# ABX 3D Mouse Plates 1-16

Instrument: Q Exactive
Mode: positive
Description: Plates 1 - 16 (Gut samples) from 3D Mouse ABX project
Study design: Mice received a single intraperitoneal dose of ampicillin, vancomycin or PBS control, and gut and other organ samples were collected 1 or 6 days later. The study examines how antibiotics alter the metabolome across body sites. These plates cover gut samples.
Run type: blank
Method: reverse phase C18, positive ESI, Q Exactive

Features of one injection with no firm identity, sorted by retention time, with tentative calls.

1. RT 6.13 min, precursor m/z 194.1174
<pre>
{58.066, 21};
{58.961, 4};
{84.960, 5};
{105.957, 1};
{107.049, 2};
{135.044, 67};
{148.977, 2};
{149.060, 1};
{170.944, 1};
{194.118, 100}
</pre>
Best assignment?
Tentatively (4-carboxyphenyl)methyl-trimethylazanium, C[N+](C)(C)Cc1ccc(C(=O)O)cc1 (C11H16NO2, [M]+). Estimated probability 0.57.
Structure candidates for C11H16NO2 [M]+, most likely first: (4-carboxyphenyl)methyl-trimethylazanium, C[N+](C)(C)Cc1ccc(C(=O)O)cc1 57% | (3-carboxyphenyl)methyl-trimethylazanium, C[N+](C)(C)Cc1cccc(C(=O)O)c1 6% | none of these 37%
Peak assignments: 58.066 = C3H8N+ (C8H8O2 lost) | 135.044 = C8H7O2+ (C3H9N lost) | 194.118 = precursor

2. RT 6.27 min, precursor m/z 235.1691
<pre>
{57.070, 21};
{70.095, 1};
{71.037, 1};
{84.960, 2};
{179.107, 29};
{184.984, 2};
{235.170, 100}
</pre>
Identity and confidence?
Tentatively 3,5-Ditert-butyl-4-hydroxybenzaldehyde, CC(C)(C)c1cc(C=O)cc(C(C)(C)C)c1O (C15H22O2, [M+H]+). Estimated probability 0.55.
Structure candidates for C15H22O2 [M+H]+, most likely first: 3,5-Ditert-butyl-4-hydroxybenzaldehyde, CC(C)(C)c1cc(C=O)cc(C(C)(C)C)c1O 55% | 3,5-Di-tert-butylsalicylaldehyde, CC(C)(C)c1cc(C=O)c(O)c(C(C)(C)C)c1 33% | none of these 12%
Peak assignments: 57.070 = C4H9+ (C11H14O2 lost) | 179.107 = C11H15O2+ (C4H8 lost) | 235.170 = precursor

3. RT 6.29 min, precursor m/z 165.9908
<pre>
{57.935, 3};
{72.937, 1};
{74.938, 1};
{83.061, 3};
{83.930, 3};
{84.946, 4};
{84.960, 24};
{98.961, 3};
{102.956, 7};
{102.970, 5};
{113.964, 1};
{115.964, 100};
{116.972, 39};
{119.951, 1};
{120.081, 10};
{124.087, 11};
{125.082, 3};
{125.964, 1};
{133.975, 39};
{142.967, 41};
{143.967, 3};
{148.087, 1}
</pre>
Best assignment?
Likely inorganic or metal-containing ion. Estimated probability 0.80.

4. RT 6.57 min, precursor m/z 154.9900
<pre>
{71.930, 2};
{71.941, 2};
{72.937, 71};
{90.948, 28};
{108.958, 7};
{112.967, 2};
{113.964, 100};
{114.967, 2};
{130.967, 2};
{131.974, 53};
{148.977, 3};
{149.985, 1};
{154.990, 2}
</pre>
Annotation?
Likely inorganic or metal-containing ion. Estimated probability 0.80.

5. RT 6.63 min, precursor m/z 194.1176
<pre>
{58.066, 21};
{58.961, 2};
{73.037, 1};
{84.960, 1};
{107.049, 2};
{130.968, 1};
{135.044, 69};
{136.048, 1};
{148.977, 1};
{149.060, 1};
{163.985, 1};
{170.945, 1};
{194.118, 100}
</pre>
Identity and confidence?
Tentatively (4-carboxyphenyl)methyl-trimethylazanium, C[N+](C)(C)Cc1ccc(C(=O)O)cc1 (C11H16NO2, [M]+). Estimated probability 0.57.
Structure candidates for C11H16NO2 [M]+, most likely first: (4-carboxyphenyl)methyl-trimethylazanium, C[N+](C)(C)Cc1ccc(C(=O)O)cc1 57% | (3-carboxyphenyl)methyl-trimethylazanium, C[N+](C)(C)Cc1cccc(C(=O)O)c1 6% | none of these 37%
Peak assignments: 58.066 = C3H8N+ (C8H8O2 lost) | 135.044 = C8H7O2+ (C3H9N lost) | 194.118 = precursor

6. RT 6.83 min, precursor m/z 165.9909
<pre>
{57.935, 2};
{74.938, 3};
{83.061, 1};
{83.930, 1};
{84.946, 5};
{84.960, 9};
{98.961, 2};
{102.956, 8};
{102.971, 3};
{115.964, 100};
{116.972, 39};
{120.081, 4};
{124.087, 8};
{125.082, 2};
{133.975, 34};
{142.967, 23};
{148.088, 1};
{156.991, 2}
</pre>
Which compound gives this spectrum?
Likely inorganic or metal-containing ion. Estimated probability 0.80.

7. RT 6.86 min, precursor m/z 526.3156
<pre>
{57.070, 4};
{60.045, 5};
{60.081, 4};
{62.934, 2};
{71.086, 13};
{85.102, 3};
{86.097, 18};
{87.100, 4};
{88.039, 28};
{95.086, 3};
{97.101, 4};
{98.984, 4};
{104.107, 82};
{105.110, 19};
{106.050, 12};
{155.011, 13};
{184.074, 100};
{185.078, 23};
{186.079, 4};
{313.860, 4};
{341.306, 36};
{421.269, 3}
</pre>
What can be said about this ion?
A weak lead: LPS 18:0, C24H48NO9P, [M+H]+. Estimated probability 0.88.
Peak assignments: 57.070 = C4H9+ | 60.045 = C2H6NO+ | 60.081 = C3H10N+ | 71.086 = C5H11+ | 86.097 = C5H12N+ | 88.039 = C3H6NO2+ | 97.101 = C7H13+ | 104.107 = C5H14NO+ | 106.050 = C3H8NO3+ | 155.011 = C3H8O5P+ | 184.074 = C5H15NO4P+ | 341.306 = C21H41O3+ (C3H8NO6P lost)

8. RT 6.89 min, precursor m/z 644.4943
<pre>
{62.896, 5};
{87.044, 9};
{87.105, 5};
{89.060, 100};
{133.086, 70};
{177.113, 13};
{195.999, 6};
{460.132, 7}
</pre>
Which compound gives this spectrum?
Ion C32H70NO11+, likely [M+NH4]+ of C32H66O11; structure open. Estimated probability 0.87.
Structure candidates for C32H66O11 [M+NH4]+, most likely first: CCCCCCCCCCCCOCCOCCOCCOCCOCCOCCOCCOCCOCCOCCO 37% | CC(C)CC(C)CC(CC(C)C)OCCOCCOCCOCCOCCOCCOCCOCCOCCOCCO 6% | CCCCCCCCCCC(C)OCCOCCOCCOCCOCCOCCOCCOCCOCCOCCO (in silico) 4% | none of these 53%
Peak assignments: 87.044 = C4H7O2+ | 89.060 = C4H9O2+ | 133.086 = C6H13O3+ | 177.113 = C8H17O4+
